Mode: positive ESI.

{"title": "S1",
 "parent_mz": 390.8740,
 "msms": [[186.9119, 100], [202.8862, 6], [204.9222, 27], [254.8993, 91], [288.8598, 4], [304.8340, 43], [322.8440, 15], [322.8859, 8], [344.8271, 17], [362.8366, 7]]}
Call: Likely inorganic or metal-containing ion. Retention time: 20 s.

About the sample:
Source given for the study: environmental samples
Instrument: Q Exactive
Preparation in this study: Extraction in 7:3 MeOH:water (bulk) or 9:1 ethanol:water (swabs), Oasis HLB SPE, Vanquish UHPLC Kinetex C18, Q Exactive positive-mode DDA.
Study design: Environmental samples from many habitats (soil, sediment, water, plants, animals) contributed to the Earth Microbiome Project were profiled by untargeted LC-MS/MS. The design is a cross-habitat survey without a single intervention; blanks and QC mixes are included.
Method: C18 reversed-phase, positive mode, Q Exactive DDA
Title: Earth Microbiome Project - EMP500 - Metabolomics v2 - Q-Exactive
